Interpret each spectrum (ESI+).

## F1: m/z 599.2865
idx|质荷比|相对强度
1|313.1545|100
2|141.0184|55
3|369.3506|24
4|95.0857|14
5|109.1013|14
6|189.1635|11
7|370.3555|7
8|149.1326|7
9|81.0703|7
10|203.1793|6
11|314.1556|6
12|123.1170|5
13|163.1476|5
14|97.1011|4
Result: Ion formula probably C34H39N4O6+. Retention 383 s.
Fragment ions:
m/z 81.0703 C6H9+
m/z 95.0857 C7H11+
m/z 97.1011 C7H13+
m/z 109.1013 C8H13+
m/z 123.1170 C9H15+
m/z 141.0184 C6H5O4+
m/z 149.1326 C11H17+
m/z 163.1476 C12H19+
m/z 189.1635 C14H21+
m/z 203.1793 C15H23+
m/z 313.1545 C18H21N2O3+
Chance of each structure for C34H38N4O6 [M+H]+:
17% C=CC1=C(C)C(=O)NC1=Cc1[nH]c(C(C)c2[nH]c(C=C3NC(=O)C(C)=C3C=C)c(C)c2CCC(=O)O)c(CCC(=O)O)c1C
4% C=CC1=C(C)C(=Cc2[nH]c(C(C)c3[nH]c(C=C4NC(=O)C(C)=C4C=C)c(C)c3CCC(=O)O)c(CCC(=O)O)c2C)NC1=O (in silico)
79% other

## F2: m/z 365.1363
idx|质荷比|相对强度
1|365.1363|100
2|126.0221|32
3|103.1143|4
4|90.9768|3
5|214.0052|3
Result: Ion formula probably C20H22NaO5+. This ion alone may not settle the call. Retention 390 s.

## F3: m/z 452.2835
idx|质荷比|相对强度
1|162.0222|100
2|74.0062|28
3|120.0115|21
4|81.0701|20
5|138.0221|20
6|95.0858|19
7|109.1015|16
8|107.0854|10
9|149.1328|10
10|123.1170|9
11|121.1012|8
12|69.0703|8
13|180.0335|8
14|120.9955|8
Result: Tentatively CC(=O)NC(CS(=O)CC=C(C)CCC=C(C)CCC=C(C)CCC=C(C)C)C(=O)O (C25H41NO4S, [M+H]+). Retention 400 s.
Fragment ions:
m/z 69.0703 C5H9+
m/z 74.0062 C2H4NS+
m/z 81.0701 C6H9+
m/z 95.0858 C7H11+
m/z 107.0854 C8H11+
m/z 109.1015 C8H13+
m/z 120.0115 C3H6NO2S+
m/z 120.9955 C3H5O3S+
m/z 121.1012 C9H13+
m/z 123.1170 C9H15+
m/z 138.0221 C3H8NO3S+
m/z 149.1328 C11H17+
m/z 162.0222 C5H8NO3S+
m/z 180.0335 C5H10NO4S+
Chance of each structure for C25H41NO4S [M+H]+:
53% CC(=O)NC(CS(=O)CC=C(C)CCC=C(C)CCC=C(C)CCC=C(C)C)C(=O)O
47% other

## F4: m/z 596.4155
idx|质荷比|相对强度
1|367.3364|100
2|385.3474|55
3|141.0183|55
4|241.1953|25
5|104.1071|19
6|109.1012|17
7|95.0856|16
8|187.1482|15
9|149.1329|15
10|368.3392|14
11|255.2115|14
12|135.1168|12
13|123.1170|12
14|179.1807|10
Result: Ion C33H58NO8+, likely [M+NH4]+ of C33H54O8; structure open. Retention 389 s.
Fragment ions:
m/z 95.0856 C7H11+
m/z 109.1012 C8H13+
m/z 123.1170 C9H15+
m/z 135.1168 C10H15+
m/z 141.0183 C6H5O4+
m/z 149.1329 C11H17+
m/z 187.1482 C14H19+
m/z 241.1953 C18H25+
m/z 255.2115 C19H27+
m/z 367.3364 C27H43+
m/z 385.3474 C27H45O+

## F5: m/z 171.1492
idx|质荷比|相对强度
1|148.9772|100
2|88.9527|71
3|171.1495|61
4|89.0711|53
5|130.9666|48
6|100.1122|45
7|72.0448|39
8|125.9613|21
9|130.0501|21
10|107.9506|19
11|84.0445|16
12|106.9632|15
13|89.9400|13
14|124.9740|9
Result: Ion C9H19N2O+, likely [M+H]+ of C9H18N2O; structure open. Much of the strong signal is not assigned to this ion. Retention 382 s.

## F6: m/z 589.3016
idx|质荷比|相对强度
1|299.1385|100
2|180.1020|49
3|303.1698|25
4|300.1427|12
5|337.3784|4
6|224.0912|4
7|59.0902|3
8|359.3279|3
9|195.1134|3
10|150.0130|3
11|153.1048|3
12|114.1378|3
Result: [M+H]+ of C33H40N4O6; a weak lead is C=CC1=C(C)C(Cc2[nH]c(Cc3[nH]c(C=C4NC(=O)C(C)=C4CC)c(C)c3CCC(=O)O)c(CCC(=O)O)c2C)NC1=O or something close to it. Class: Tetrapyrroles and derivatives. Retention 391 s.
Fragment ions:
m/z 180.1020 C10H14NO2+
m/z 299.1385 C17H19N2O3+
m/z 303.1698 C17H23N2O3+

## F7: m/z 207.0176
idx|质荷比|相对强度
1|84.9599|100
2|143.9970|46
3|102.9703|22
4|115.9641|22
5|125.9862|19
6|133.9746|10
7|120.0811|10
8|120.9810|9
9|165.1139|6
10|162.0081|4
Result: Reads as inorganic or metal-containing ion. Retention 394 s.

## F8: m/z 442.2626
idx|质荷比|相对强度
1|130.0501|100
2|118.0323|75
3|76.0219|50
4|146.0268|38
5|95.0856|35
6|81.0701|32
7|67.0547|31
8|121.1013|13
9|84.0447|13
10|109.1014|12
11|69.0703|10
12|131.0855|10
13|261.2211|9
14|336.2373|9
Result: Ion C23H40NO5S+, likely [M+H]+ of C23H39NO5S; structure open. Retention 392 s.
Fragment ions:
m/z 67.0547 C5H7+
m/z 69.0703 C5H9+
m/z 76.0219 C2H6NS+
m/z 81.0701 C6H9+
m/z 84.0447 C4H6NO+
m/z 95.0856 C7H11+
m/z 109.1014 C8H13+
m/z 118.0323 C4H8NOS+
m/z 121.1013 C9H13+
m/z 130.0501 C5H8NO3+
m/z 131.0855 C10H11+
m/z 146.0268 C5H8NO2S+
m/z 261.2211 C18H29O+

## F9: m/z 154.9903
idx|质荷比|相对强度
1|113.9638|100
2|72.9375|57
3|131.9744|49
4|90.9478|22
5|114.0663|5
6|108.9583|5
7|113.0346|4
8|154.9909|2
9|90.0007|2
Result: Reads as inorganic or metal-containing ion. Retention 384 s.

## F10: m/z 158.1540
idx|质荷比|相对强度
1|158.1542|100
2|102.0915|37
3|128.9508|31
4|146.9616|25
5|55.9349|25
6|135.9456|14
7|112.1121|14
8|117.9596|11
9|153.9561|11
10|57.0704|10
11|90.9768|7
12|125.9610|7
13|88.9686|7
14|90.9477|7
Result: Ion C9H20NO+, likely [M+H]+ of C9H19NO; structure open. Retention 397 s.

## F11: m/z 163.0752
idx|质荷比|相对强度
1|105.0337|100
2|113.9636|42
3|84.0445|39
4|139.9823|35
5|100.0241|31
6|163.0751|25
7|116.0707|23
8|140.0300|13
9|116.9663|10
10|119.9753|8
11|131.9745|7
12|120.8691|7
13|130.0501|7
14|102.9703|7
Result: Ion formula probably C10H11O2+. This scan alone may not settle the call. Retention 395 s.

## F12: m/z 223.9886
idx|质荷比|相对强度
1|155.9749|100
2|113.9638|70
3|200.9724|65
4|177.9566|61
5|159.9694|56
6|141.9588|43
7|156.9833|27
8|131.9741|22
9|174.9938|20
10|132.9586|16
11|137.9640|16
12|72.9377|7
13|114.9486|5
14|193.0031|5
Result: Reads as inorganic or metal-containing ion. Retention 396 s.

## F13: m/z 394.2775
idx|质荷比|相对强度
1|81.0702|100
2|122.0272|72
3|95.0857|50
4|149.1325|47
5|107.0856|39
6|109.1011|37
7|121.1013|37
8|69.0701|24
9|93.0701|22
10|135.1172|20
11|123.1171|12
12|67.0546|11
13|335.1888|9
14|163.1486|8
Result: Tentatively S-geranylgeranyl-cysteine, CC(C)=CCCC(C)=CCCC(C)=CCCC(C)=CCSCC(N)C(=O)O (C23H39NO2S, [M+H]+). Class: Prenol lipids. Retention 381 s.
Fragment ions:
m/z 67.0546 C5H7+
m/z 69.0701 C5H9+
m/z 81.0702 C6H9+
m/z 93.0701 C7H9+
m/z 95.0857 C7H11+
m/z 107.0856 C8H11+
m/z 109.1011 C8H13+
m/z 121.1013 C9H13+
m/z 122.0272 C3H8NO2S+
m/z 123.1171 C9H15+
m/z 135.1172 C10H15+
m/z 149.1325 C11H17+
m/z 163.1486 C12H19+
Chance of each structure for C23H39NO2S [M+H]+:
57% S-geranylgeranyl-cysteine, CC(C)=CCCC(C)=CCCC(C)=CCCC(C)=CCSCC(N)C(=O)O
6% CC(C)=CCCC(C)=CCC(C=C(C)CCC=C(C)C)SCC(N)C(=O)O
5% CC(C)=CCCC(C)=CCCC(C)=CCCC(C)=CCNC(CS)C(=O)O
3% CC(C)=CCCC(C)=CCCC(C)=CCCC(C)=CCOC(=O)C(N)CS
29% other

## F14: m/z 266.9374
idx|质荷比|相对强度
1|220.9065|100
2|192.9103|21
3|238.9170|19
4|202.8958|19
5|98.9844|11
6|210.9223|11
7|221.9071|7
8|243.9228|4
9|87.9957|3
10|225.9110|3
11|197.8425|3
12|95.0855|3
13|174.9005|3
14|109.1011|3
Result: Reads as inorganic or metal-containing ion. Retention 400 s.

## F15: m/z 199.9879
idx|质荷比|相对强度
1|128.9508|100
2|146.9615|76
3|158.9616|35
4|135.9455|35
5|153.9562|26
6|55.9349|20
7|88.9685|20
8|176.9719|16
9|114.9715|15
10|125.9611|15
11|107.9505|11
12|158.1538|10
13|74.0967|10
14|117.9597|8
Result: Reads as inorganic or metal-containing ion. Retention 401 s.

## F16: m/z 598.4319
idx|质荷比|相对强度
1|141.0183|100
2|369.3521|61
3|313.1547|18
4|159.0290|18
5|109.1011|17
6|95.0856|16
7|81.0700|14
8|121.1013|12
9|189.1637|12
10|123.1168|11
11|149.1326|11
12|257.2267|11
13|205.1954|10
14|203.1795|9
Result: Ion formula probably C33H60NO8+. Retention 385 s.
Fragment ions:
m/z 81.0700 C6H9+
m/z 95.0856 C7H11+
m/z 109.1011 C8H13+
m/z 121.1013 C9H13+
m/z 123.1168 C9H15+
m/z 141.0183 C6H5O4+
m/z 149.1326 C11H17+
m/z 159.0290 C6H7O5+
m/z 189.1637 C14H21+
m/z 203.1795 C15H23+
m/z 205.1954 C15H25+
m/z 257.2267 C19H29+
m/z 369.3521 C27H45+

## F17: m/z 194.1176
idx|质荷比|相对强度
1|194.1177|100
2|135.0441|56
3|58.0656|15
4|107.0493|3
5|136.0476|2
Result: Tentatively (4-carboxyphenyl)methyl-trimethylazanium, C[N+](C)(C)Cc1ccc(C(=O)O)cc1 (C11H16NO2, [M]+). Retention 385 s.
Fragment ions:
m/z 58.0656 C3H8N+
m/z 107.0493 C7H7O+ (loss of C4H9NO)
m/z 135.0441 C8H7O2+ (loss of C3H9N)
m/z 194.1177 precursor
Chance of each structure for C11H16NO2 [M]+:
58% (4-carboxyphenyl)methyl-trimethylazanium, C[N+](C)(C)Cc1ccc(C(=O)O)cc1
6% (3-carboxyphenyl)methyl-trimethylazanium, C[N+](C)(C)Cc1cccc(C(=O)O)c1
36% other

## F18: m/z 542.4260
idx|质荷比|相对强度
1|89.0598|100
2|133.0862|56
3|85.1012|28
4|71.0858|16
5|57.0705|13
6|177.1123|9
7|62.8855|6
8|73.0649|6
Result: [M+NH4]+ of C27H56O9; a weak lead is CCCCCCCCCCCOCCOCCOCCOCCOCCOCCOCCOCCO or something close to it. Class: Organooxygen compounds. Retention 401 s.
Fragment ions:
m/z 57.0705 C4H9+
m/z 71.0858 C5H11+
m/z 73.0649 C4H9O+
m/z 85.1012 C6H13+
m/z 89.0598 C4H9O2+
m/z 133.0862 C6H13O3+
m/z 177.1123 C8H17O4+
Chance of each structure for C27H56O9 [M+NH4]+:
60% CCCCCCCCCCCOCCOCCOCCOCCOCCOCCOCCOCCO
40% other

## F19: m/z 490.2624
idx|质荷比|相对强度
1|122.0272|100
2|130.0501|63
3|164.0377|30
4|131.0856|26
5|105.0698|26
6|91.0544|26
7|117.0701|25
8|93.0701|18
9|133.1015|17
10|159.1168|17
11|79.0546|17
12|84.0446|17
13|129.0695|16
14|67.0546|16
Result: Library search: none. Candidate ion formulas, none certain: C27H40NO5S+ (100% of fragment height). If C27H40NO5S+: main product ions: 164.0377 C5H10NO3S+, 159.1168 C12H15+, 133.1015 C10H13+, 131.0856 C10H11+, 130.0501 C5H8NO3+, 129.0695 C10H9+, 122.0272 C3H8NO2S+, 117.0701 C9H9+, 105.0698 C8H9+, 93.0701 C7H9+, 91.0544 C7H7+, 84.0446 C4H6NO+, 79.0546 C6H7+, 67.0546 C5H7+. Retention 386 s.

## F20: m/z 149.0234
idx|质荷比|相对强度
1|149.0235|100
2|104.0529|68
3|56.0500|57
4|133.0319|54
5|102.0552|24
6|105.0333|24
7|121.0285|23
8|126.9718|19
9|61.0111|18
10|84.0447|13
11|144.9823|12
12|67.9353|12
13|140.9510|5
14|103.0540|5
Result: Ion formula probably C8H5O3+. Much of the strong signal is not assigned to this ion. Retention 402 s.

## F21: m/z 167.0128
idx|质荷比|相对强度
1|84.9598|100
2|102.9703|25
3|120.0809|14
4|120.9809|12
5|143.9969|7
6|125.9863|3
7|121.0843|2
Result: Reads as calcium adduct ion (CaC5H7N2O2+). Retention 392 s.

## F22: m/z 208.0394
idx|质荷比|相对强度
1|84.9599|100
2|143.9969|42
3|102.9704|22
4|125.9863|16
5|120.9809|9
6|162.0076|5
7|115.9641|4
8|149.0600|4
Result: Reads as calcium adduct ion (CaC7H10N3O2+). Retention 394 s.

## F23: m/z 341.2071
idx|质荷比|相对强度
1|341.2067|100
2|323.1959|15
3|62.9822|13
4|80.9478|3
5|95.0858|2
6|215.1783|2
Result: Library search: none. No formula scored well. Losses from the precursor: H2O to 323.1959. Low-mass fragments fit 95.0858 C7H11+. Retention 380 s.

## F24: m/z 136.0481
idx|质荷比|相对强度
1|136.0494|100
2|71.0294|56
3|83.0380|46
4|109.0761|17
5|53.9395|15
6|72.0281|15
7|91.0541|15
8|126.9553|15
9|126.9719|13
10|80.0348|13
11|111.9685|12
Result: Ion formula probably C4H7N3NaO+. This ion alone may not settle the call. Retention 389 s.

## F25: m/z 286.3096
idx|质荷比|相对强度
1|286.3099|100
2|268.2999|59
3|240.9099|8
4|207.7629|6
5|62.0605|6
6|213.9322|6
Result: Ion formula probably C18H40NO+. Retention 384 s.
Fragment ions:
m/z 62.0605 C2H8NO+
m/z 268.2999 C18H38N+ (loss of H2O)
m/z 286.3099 precursor

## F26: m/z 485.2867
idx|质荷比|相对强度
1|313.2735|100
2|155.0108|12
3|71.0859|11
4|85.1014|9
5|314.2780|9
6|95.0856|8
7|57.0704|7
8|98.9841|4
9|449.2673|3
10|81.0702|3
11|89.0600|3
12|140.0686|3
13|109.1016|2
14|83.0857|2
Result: Tentatively the lipid LPG 16:0 (C22H45O9P, [M+H]+). Retention 386 s.
Fragment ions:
m/z 57.0704 C4H9+
m/z 71.0859 C5H11+
m/z 85.1014 C6H13+
m/z 95.0856 C7H11+
m/z 155.0108 C3H8O5P+
m/z 313.2735 C19H37O3+

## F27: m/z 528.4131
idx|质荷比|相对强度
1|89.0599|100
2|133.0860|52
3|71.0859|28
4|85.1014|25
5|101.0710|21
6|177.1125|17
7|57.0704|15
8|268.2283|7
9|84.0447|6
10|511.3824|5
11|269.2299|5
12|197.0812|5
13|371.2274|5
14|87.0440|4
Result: [M+NH4]+ of C26H54O9; a weak lead is CCCCCCCCCCOCCOCCOCCOCCOCCOCCOCCOCCO or something close to it. Retention 379 s.
Fragment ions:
m/z 57.0704 C4H9+
m/z 71.0859 C5H11+
m/z 85.1014 C6H13+
m/z 89.0599 C4H9O2+
m/z 133.0860 C6H13O3+
m/z 177.1125 C8H17O4+
m/z 197.0812 C10H13O4+
m/z 268.2283 C16H30NO2+
m/z 371.2274 C16H35O9+
Chance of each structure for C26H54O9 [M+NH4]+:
70% CCCCCCCCCCOCCOCCOCCOCCOCCOCCOCCOCCO
30% other

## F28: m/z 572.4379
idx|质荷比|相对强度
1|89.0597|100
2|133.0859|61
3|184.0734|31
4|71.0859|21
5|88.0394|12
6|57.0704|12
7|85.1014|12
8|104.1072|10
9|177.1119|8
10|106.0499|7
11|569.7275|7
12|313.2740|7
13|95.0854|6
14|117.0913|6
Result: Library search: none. No formula scored well. Low-mass fragments fit 133.0859 C6H13O3+, 117.0913 C6H13O2+, 106.0499 C3H8NO3+, 104.1072 C5H14NO+, 95.0854 C7H11+, 89.0597 C4H9O2+, 88.0394 C3H6NO2+, 85.1014 C6H13+, 71.0859 C5H11+, 57.0704 C4H9+. Retention 380 s.

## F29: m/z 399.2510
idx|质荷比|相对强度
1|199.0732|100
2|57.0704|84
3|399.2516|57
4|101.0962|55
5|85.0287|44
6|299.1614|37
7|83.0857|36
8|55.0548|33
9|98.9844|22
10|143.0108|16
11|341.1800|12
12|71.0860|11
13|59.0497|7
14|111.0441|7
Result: Likely Tri(butoxyethyl)phosphate, CCCCOCCOP(=O)(OCCOCCCC)OCCOCCCC (C18H39O7P, [M+H]+). Class: Organic phosphoric acids and derivatives. Retention 391 s.
Fragment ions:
m/z 55.0548 C4H7+
m/z 57.0704 C4H9+ (*CCCC)
m/z 59.0497 C3H7O+
m/z 71.0860 C5H11+
m/z 83.0857 C6H11+
m/z 85.0287 C4H5O2+
m/z 98.9844 H4O4P+
m/z 101.0962 C6H13O+ (*CCOCCCC)
m/z 111.0441 C6H7O2+
m/z 143.0108 C2H8O5P+
m/z 199.0732 C6H16O5P+
m/z 299.1614 C12H28O6P+ (*OP(=O)(OCCOCCCC)OCCOCCCC)
m/z 399.2516 precursor
Chance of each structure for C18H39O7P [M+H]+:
84% Tri(butoxyethyl)phosphate, CCCCOCCOP(=O)(OCCOCCCC)OCCOCCCC
16% other
